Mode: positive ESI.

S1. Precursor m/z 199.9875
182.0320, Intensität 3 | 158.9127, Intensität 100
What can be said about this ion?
Likely inorganic or metal-containing ion. Estimated probability 0.65. RT 51.1 min. Energy setting: 35.

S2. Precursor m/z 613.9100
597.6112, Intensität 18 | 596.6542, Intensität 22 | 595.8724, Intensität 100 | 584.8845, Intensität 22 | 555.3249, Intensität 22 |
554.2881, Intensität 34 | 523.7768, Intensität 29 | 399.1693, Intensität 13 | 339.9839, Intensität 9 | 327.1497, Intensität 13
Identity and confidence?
Likely inorganic or metal-containing ion. Estimated probability 0.65. RT 50.6 min. Energy setting: 35.

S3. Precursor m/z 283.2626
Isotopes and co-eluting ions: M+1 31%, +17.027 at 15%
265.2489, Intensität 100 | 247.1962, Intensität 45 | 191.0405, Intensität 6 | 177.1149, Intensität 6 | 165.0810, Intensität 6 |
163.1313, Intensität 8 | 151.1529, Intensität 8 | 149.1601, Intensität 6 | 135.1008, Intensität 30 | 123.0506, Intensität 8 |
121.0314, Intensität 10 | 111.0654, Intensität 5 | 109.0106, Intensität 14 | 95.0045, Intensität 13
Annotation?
Tentative composition C18H35O2+. Some main peaks are unassigned, so the spectrum may be mixed. RT 49.7 min. Energy setting: 35.

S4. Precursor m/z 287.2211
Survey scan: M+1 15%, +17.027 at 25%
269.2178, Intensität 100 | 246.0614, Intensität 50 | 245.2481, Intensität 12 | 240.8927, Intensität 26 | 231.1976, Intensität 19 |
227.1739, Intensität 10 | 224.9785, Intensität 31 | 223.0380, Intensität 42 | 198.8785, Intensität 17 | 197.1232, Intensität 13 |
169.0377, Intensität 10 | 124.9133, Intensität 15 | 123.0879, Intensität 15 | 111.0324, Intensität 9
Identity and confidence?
Tentative composition C16H31O4+. Some main peaks are unassigned, so the spectrum may be mixed. RT 46.9 min. Energy setting: 35.

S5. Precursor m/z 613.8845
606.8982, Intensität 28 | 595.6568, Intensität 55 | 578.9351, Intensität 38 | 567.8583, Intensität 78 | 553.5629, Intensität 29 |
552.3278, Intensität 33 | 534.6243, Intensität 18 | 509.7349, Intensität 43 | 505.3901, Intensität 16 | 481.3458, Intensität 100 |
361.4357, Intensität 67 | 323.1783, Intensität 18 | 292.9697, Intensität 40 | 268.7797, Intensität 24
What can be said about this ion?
Likely inorganic or metal-containing ion. Estimated probability 0.65. The spectrum may be mixed. RT 51.8 min. Energy setting: 35.

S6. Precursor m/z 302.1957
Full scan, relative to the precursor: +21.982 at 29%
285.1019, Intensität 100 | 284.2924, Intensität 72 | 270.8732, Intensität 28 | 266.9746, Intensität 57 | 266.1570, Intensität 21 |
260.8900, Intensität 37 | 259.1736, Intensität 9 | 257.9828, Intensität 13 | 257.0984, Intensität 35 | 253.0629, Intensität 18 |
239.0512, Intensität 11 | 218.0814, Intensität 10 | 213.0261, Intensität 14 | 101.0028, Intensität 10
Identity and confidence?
Tentative composition C15H28NO5+. The call may need more than this one scan. Some main peaks are unassigned, so the spectrum may be mixed. RT 52.9 min. Energy setting: 35.

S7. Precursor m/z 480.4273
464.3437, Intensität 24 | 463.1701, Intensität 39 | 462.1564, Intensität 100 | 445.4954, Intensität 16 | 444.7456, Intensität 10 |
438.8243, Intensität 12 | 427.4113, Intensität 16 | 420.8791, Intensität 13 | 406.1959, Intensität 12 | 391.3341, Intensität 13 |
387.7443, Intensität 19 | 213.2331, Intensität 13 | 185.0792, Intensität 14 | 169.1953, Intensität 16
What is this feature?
No formula scored well. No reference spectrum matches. The spectrum may be mixed. RT 54.2 min. Energy setting: 35.

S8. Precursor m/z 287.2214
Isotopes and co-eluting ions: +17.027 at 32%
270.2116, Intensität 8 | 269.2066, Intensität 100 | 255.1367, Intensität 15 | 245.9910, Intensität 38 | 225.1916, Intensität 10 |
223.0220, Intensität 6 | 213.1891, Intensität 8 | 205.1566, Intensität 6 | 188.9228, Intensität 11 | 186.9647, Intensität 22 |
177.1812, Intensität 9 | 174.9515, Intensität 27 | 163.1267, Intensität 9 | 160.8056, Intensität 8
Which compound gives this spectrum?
Tentative composition C16H31O4+. Some main peaks are unassigned, so the spectrum may be mixed. RT 53.6 min. Energy setting: 35.

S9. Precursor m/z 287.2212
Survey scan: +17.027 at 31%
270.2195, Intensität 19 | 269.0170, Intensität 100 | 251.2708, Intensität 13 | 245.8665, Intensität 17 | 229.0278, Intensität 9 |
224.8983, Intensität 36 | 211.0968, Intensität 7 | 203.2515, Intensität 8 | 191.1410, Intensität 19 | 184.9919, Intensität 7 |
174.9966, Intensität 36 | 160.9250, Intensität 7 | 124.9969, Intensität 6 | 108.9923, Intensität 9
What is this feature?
Tentative composition C16H31O4+. Some main peaks are unassigned, so the spectrum may be mixed. RT 51.9 min. Energy setting: 35.

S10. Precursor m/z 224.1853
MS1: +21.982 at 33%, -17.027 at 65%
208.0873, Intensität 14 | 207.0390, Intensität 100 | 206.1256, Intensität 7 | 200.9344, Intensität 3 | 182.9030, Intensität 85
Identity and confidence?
Tentative composition C10H26NO4+. This ion alone may not settle the call. Some main peaks are unassigned, so the spectrum may be mixed. RT 51.4 min. Energy setting: 35.

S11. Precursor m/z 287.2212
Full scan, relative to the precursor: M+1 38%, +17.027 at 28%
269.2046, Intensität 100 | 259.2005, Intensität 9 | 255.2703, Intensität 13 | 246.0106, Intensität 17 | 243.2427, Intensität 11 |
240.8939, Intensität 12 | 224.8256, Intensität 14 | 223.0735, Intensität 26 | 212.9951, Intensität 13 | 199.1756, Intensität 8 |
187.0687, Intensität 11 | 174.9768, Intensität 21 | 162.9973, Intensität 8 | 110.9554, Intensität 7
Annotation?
Tentative composition C16H31O4+. Some main peaks are unassigned, so the spectrum may be mixed. RT 54.5 min. Energy setting: 35.

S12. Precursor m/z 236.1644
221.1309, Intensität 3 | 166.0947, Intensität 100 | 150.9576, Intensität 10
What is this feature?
Tentative composition C14H22NO2+. Some main peaks are unassigned, so the spectrum may be mixed. RT 52.5 min. Energy setting: 35.

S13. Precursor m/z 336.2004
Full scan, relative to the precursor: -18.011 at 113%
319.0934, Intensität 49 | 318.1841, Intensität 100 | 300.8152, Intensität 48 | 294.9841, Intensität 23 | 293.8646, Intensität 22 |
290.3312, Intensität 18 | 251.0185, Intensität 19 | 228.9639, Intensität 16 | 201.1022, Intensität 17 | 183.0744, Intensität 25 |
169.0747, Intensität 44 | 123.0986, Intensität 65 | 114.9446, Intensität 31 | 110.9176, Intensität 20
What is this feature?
No formula scored well. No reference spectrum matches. RT 53.9 min. Energy setting: 35.

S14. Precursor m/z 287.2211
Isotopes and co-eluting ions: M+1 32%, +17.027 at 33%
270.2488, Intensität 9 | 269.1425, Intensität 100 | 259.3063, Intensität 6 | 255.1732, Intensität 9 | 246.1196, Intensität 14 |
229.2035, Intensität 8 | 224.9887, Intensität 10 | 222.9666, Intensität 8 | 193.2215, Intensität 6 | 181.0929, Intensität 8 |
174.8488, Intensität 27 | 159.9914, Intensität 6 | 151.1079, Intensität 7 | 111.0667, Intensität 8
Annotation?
Tentative composition C16H31O4+. This scan alone may not settle the call. Some main peaks are unassigned, so the spectrum may be mixed. RT 51.6 min. Energy setting: 35.

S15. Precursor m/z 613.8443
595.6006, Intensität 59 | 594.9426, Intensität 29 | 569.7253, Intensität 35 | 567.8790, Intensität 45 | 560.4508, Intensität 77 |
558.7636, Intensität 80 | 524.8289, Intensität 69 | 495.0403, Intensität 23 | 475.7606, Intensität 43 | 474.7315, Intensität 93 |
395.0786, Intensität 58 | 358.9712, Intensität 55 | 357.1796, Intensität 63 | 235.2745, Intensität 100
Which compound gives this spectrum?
Likely inorganic or metal-containing ion. Estimated probability 0.65. RT 54.3 min. Energy setting: 35.

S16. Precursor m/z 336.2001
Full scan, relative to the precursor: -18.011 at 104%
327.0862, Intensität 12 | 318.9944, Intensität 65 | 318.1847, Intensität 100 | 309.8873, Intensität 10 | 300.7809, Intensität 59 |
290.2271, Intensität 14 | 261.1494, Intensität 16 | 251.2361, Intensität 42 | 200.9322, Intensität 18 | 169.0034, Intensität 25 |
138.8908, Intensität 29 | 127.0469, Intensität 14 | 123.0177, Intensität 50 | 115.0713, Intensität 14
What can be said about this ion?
No formula scored well. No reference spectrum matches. RT 56.7 min. Energy setting: 35.

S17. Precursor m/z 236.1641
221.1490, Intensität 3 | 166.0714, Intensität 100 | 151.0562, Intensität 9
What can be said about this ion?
Tentative composition C14H22NO2+. Some main peaks are unassigned, so the spectrum may be mixed. RT 56.8 min. Energy setting: 35.

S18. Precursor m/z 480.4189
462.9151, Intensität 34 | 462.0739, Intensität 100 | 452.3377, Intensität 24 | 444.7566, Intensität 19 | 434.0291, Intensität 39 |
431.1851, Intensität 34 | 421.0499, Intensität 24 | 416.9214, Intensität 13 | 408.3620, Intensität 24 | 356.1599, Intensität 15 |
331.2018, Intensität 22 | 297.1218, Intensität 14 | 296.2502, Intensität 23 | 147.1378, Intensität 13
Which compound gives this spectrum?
No formula scored well. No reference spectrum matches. The spectrum may be mixed. RT 53.5 min. Energy setting: 35.

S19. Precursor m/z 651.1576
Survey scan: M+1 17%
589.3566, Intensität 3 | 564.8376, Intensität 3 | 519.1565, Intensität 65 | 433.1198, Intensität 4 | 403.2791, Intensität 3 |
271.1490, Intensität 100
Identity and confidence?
Tentative formulas, best first: C26H35O17S+ (66% of fragment height). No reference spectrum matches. RT 48.1 min. Energy setting: 35.

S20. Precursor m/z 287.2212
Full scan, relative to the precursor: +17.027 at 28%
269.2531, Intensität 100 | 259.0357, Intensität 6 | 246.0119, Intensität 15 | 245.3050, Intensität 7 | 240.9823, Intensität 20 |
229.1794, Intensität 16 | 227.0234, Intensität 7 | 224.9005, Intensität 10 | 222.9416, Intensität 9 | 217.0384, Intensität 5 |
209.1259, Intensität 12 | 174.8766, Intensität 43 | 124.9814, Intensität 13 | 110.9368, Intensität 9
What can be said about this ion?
Tentative composition C16H31O4+. Some main peaks are unassigned, so the spectrum may be mixed. RT 55.3 min. Energy setting: 35.

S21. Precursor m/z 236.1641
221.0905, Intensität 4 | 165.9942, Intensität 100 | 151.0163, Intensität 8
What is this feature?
Tentative composition C14H22NO2+. Some main peaks are unassigned, so the spectrum may be mixed. RT 45.8 min. Energy setting: 35.

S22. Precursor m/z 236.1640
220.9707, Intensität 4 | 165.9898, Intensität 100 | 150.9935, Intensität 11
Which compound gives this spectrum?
Tentative composition C14H22NO2+. Some main peaks are unassigned, so the spectrum may be mixed. RT 50.4 min. Energy setting: 35.

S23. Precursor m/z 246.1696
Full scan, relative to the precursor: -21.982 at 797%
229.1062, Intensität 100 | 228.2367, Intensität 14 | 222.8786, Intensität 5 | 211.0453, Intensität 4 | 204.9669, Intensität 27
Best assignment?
Tentative composition C12H24NO4+. Some main peaks are unassigned, so the spectrum may be mixed. RT 53.6 min. Energy setting: 35.

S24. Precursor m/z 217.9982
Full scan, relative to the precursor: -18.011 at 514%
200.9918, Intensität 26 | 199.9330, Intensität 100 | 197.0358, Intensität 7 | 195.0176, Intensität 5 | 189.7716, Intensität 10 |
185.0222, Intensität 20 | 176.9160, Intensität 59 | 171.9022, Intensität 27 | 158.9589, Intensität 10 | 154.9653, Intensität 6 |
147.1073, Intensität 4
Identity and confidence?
Likely inorganic or metal-containing ion. Estimated probability 0.65. RT 57.6 min. Energy setting: 35.

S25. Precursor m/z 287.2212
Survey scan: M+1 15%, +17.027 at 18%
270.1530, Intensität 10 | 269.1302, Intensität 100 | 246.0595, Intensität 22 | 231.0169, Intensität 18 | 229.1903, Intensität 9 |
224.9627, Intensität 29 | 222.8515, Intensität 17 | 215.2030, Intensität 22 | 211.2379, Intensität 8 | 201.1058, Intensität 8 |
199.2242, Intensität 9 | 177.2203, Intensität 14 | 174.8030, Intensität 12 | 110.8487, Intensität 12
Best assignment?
Tentative composition C16H31O4+. Some main peaks are unassigned, so the spectrum may be mixed. RT 47.4 min. Energy setting: 35.

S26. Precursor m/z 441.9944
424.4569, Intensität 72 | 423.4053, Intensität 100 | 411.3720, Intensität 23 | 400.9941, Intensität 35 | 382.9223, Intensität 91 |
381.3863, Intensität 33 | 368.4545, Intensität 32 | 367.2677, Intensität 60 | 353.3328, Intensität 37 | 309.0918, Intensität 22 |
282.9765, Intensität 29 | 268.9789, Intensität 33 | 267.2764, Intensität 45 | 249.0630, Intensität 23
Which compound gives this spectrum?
Neutral losses: C3H9N to 382.9223. No formula scored well. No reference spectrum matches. The spectrum may be mixed. RT 55.7 min. Energy setting: 35.

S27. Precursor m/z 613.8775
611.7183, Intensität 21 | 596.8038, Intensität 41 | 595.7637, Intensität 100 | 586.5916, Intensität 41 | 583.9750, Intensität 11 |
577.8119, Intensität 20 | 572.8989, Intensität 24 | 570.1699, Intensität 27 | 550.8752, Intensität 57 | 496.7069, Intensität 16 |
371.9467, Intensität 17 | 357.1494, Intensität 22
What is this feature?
Likely inorganic or metal-containing ion. Estimated probability 0.65. RT 45.9 min. Energy setting: 35.

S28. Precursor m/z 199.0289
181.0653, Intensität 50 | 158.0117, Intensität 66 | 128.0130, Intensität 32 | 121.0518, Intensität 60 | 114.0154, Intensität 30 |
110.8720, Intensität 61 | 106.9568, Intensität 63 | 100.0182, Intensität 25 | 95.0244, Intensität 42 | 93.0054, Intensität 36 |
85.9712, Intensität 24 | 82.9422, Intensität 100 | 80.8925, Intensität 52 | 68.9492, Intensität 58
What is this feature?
No formula scored well. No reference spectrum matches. The spectrum may be mixed. RT 47.0 min. Energy setting: 35.

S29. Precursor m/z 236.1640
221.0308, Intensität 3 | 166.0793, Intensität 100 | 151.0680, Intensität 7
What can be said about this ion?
Tentative composition C14H22NO2+. Some main peaks are unassigned, so the spectrum may be mixed. RT 46.8 min. Energy setting: 35.

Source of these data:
Instrument: LTQ-FT (Thermo Fisher Scientific)
Sample: blank injection
Dataset: LC-MS analysis of parsley
Accession: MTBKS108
